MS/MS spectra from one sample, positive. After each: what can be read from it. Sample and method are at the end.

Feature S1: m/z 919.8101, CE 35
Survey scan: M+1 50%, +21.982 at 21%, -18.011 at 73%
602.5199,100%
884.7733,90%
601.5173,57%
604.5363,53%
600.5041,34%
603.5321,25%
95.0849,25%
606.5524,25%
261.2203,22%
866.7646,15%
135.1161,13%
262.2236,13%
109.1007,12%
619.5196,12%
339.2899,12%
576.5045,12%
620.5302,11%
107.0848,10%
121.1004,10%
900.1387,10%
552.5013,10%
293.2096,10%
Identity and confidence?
Ion formula probably C57H108NO7+. What was isolated is the M+1 isotope of that ion. RT = 1.6 min

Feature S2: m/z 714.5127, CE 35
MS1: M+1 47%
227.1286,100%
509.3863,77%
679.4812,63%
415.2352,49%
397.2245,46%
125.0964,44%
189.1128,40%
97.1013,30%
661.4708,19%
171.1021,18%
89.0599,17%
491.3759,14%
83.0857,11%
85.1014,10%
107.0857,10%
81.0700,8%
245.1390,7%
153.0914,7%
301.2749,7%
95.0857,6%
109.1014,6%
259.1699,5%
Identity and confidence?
Ion formula probably C39H72NO10+. RT = 1.7 min

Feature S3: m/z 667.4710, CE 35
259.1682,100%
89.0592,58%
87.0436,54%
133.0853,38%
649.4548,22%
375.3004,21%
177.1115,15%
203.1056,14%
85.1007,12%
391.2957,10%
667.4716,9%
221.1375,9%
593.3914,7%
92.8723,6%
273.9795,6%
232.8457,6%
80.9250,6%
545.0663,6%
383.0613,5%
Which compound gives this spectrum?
No confident match or formula. The spectrum may be mixed. RT = 1.8 min

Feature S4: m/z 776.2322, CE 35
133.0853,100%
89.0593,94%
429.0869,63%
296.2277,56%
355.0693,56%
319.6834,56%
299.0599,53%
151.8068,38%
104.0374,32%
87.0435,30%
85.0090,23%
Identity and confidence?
Likely siloxane background ion. A better scan would help confirm this. Estimated probability 0.93. The spectrum may be mixed. RT = 1.6 min

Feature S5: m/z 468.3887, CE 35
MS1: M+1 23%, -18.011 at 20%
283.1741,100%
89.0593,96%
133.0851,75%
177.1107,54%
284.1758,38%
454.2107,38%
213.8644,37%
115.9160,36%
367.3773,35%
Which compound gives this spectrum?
Likely formula C24H50O7 ([M+NH4]+, ion C24H54NO7+). Class: Organooxygen compounds. Estimated probability 0.74. RT = 1.5 min.
Structure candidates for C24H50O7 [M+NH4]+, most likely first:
  Hexaethylene glycol monododecyl ether, CCCCCCCCCCCCOCCOCCOCCOCCOCCOCCO 14%
  CCCCCCCCCCC(C)OCCOCCOCCOCCOCCOCCO (in silico) 10%
  CC(C)CC(C)CC(CC(C)C)OCCOCCOCCOCCOCCOCCO 5%
  something else 71%

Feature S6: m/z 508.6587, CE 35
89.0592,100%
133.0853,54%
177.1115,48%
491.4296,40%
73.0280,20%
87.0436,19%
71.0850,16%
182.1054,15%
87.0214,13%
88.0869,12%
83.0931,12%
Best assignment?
Unassigned. The spectrum may be mixed. RT = 1.5 min

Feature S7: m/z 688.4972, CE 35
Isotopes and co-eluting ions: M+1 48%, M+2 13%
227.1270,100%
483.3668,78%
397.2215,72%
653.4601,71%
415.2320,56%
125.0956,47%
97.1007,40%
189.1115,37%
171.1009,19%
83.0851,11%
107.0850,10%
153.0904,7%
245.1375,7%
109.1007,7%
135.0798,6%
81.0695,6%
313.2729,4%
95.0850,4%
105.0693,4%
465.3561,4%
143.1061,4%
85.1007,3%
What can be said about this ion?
Main product ions: 653.4601 C37H65O9+, 483.3668 C28H51O6+, 415.2320 C21H35O8+, 227.1270 C12H19O4+. Ion formula probably C37H70NO10+. RT = 1.7 min

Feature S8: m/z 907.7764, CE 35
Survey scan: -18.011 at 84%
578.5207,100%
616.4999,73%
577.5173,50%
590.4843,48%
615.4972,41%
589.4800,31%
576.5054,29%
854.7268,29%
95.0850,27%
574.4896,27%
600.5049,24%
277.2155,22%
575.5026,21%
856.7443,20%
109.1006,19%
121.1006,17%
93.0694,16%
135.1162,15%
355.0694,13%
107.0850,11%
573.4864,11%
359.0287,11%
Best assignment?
Composition C55H104NO8+; not identified further. What was isolated is the M+1 isotope of that ion. RT = 1.6 min

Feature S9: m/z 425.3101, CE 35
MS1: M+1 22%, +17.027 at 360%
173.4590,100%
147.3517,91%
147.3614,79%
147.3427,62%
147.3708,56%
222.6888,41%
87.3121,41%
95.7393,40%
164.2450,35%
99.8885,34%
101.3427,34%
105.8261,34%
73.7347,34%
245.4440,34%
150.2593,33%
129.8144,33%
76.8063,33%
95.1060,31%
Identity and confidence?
Ion formula probably C21H45O8+. A better scan would help confirm this. Some main peaks are unassigned, so the spectrum may be mixed. RT = 1.6 min

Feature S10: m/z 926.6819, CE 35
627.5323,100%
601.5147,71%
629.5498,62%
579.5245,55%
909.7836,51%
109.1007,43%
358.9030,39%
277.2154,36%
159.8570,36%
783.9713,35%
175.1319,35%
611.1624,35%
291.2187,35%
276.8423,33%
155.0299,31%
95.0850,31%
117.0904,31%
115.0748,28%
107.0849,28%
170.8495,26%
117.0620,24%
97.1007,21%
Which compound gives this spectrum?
Ion formula probably C52H97NO10P+. Estimated probability 0.63. RT = 1.7 min

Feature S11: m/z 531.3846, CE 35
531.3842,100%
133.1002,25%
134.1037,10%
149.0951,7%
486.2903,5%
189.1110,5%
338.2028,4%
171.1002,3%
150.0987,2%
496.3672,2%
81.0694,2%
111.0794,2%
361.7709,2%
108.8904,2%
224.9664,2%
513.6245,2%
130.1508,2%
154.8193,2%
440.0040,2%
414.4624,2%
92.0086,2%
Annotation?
No annotation. The spectrum may be mixed. RT = 1.8 min

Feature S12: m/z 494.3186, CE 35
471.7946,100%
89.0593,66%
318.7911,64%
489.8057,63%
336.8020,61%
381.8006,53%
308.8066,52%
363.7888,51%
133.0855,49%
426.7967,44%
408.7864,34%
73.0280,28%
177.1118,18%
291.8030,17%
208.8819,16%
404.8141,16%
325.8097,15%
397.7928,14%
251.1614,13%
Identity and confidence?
Unknown. The spectrum may be mixed. RT = 1.1 min

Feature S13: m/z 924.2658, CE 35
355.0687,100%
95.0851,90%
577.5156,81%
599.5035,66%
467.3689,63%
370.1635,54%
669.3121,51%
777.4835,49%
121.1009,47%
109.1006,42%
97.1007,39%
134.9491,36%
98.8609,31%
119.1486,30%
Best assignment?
Likely siloxane background ion. A better scan would help confirm this. Estimated probability 0.93. RT = 1.6 min

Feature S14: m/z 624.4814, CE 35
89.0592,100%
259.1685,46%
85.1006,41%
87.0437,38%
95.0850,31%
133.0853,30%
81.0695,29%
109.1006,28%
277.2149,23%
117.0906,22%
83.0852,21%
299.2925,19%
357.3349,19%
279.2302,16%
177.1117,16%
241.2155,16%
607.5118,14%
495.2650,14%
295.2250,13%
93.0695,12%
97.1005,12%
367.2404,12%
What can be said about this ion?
Likely formula C36H62O7 ([M+NH4]+, ion C36H66NO7+). A better scan would help confirm this. Estimated probability 0.87. RT = 1.7 min

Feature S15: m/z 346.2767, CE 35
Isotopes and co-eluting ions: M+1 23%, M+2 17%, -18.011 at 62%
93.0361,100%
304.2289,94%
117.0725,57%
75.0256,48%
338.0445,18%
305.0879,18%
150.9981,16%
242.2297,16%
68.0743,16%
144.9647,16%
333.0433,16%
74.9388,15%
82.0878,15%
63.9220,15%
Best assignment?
Candidate ion formulas, none certain: C19H40NO2S+ 0.20. Precursor loses C3H6 to 304.2289. RT = 1.2 min

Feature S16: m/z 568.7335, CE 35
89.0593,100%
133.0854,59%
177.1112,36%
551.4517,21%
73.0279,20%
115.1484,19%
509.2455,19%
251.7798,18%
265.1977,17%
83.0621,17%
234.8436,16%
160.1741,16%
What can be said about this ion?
Unassigned. RT = 1.6 min

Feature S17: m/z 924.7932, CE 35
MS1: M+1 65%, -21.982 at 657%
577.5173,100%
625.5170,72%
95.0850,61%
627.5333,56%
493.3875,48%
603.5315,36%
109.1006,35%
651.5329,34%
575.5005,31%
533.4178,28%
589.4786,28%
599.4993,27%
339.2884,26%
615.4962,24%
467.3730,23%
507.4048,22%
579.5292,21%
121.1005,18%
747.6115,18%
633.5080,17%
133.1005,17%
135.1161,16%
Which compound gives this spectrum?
Likely siloxane background ion. A better scan would help confirm this. Estimated probability 0.93. RT = 1.7 min

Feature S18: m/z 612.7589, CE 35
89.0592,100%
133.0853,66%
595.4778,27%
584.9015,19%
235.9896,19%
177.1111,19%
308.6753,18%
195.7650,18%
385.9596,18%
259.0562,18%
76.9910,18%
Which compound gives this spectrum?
No confident match or formula. The spectrum may be mixed. RT = 1.4 min

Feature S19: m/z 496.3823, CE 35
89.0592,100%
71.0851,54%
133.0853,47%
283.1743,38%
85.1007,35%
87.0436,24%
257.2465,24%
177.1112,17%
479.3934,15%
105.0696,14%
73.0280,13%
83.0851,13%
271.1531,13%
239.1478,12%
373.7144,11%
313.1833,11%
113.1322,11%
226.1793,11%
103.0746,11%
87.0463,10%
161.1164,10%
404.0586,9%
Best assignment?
Assigned ions: 133.0853 C6H13O3+, 89.0592 C4H9O2+, 71.0851 C5H11+. Likely formula C25H50O8 ([M+NH4]+, ion C25H54NO8+). Estimated probability 0.86. RT = 1.7 min.
Structure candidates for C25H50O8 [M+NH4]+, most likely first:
  CCCCCCCCCCCCC(=O)OCCOCCOCCOCCOCCOCCO (in silico) 16%
  CCCCCCCCCCCCOCCOCCOCCOCCOCCOCCC(=O)O 7%
  something else 77%

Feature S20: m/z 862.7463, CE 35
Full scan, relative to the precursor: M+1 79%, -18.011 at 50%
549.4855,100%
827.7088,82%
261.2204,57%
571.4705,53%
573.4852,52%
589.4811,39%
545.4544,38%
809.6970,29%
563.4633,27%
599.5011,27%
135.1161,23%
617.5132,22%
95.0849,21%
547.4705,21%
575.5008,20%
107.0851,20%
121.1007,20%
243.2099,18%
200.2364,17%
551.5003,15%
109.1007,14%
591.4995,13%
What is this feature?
Likely formula C53H96O7 ([M+NH4]+, ion C53H100NO7+). Class: Glycerolipids. Estimated probability 0.94. RT = 1.6 min

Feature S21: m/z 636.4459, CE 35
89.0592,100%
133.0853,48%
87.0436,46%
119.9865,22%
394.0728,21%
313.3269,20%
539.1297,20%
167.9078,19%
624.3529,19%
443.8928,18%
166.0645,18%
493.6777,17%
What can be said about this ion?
Candidate ion formulas, none certain: C36H62NO8+ 0.19. RT = 1.5 min

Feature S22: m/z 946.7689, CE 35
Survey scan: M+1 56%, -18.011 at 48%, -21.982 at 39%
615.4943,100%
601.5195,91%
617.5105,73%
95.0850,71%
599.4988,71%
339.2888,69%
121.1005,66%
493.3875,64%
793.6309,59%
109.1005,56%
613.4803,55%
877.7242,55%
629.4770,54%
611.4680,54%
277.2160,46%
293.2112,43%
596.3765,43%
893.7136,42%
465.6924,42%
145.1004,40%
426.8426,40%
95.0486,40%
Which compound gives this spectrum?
Unknown. RT = 1.6 min

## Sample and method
Sample origin: Homo sapiens
Instrument: Obitrap ID-X Tribrid
Material: tibial bone
Decomposition stage: Fresh
Clinical group: deceased body donor
Time: 2-10 days (fresh, pre-placement)
Method: HILIC, positive ESI, metabolomics
Dataset: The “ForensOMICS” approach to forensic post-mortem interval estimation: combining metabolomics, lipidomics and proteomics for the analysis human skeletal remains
